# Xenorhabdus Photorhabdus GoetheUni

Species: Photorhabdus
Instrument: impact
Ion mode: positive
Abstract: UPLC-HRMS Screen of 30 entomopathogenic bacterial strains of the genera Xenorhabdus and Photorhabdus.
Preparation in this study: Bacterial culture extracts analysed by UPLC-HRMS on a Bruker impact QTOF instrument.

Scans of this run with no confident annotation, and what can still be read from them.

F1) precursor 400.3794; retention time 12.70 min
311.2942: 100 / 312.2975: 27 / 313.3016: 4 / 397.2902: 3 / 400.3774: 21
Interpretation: Tentatively 2-hydroxyethyl-dimethyl-(2-octadecanoyloxyethyl)azanium, CCCCCCCCCCCCCCCCCC(=O)OCC[N+](C)(C)CCO or a related isomer (C24H50NO3, [M]+).
Fragment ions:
- 400.3774: C24H50NO3+ (precursor)
- 311.2942: C20H39O2+
Possible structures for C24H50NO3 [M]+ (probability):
- 2-hydroxyethyl-dimethyl-(2-octadecanoyloxyethyl)azanium, CCCCCCCCCCCCCCCCCC(=O)OCC[N+](C)(C)CCO (59%)
- other (41%)

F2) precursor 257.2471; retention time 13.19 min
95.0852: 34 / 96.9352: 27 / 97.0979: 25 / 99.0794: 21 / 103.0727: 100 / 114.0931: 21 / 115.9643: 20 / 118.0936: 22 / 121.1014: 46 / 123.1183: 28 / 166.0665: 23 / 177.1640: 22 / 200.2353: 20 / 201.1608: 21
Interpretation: Tentative composition C16H33O2+. Some main peaks are unassigned, so the spectrum may be mixed.

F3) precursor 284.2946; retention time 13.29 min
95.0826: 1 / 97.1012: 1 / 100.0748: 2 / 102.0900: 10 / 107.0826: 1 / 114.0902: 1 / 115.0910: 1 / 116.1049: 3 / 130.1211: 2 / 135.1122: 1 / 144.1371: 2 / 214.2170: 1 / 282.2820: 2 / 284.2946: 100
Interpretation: Likely formula C18H37NO ([M+H]+, ion C18H38NO+).
Fragment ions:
- 284.2946: C18H38NO+ (precursor)
- 144.1371: C8H18NO+
- 130.1211: C7H16NO+
- 116.1049: C6H14NO+
- 114.0902: C6H12NO+
- 102.0900: C5H12NO+
- 100.0748: C5H10NO+
- 97.1012: C7H13+
Possible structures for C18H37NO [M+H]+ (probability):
- N,N-dimethylhexadecanamide, CCCCCCCCCCCCCCCC(=O)N(C)C (38%)
- other (62%)

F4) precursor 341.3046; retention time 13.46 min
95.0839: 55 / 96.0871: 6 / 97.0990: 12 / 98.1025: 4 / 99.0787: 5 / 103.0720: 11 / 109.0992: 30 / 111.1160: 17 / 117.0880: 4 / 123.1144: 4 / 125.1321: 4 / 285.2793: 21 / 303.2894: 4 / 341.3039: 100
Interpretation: Tentative composition C21H41O3+.
Fragment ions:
- 341.3039: C21H41O3+ (precursor)
- 303.2894: C18H39O3+
- 285.2793: C18H37O2+
- 125.1321: C9H17+
- 123.1144: C9H15+
- 117.0880: C6H13O2+
- 111.1160: C8H15+
- 109.0992: C8H13+
- 99.0787: C6H11O+
- 97.0990: C7H13+
- 95.0839: C7H11+

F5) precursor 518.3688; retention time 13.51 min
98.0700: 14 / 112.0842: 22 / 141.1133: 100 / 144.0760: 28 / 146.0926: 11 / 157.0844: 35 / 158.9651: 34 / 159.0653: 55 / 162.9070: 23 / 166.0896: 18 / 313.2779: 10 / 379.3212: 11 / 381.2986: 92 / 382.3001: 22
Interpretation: Tentative composition C27H52NO8+. A better scan would help confirm this.
Fragment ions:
- 381.2986: C23H41O4+
- 379.3212: C24H43O3+
- 159.0653: C7H11O4+
- 157.0844: C8H13O3+

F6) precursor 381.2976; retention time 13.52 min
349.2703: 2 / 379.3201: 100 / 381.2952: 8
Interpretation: Tentative composition C21H42NaO4+. A better scan would help confirm this. Some main peaks are unassigned, so the spectrum may be mixed.

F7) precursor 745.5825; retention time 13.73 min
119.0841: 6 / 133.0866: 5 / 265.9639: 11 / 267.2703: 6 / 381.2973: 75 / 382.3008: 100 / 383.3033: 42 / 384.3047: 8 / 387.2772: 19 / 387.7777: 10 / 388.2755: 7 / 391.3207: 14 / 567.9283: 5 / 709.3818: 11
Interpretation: Tentative formulas, best first: C41H82N2O7P+ (score 0.13, explains 65%).

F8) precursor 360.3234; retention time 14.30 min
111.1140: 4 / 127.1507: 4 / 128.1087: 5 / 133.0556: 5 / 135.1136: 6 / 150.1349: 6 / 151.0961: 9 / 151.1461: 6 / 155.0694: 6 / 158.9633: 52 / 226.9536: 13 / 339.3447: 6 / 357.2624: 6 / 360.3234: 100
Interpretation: Ion formula C22H43NNaO+; adduct and structure open. This ion alone may not settle the call.
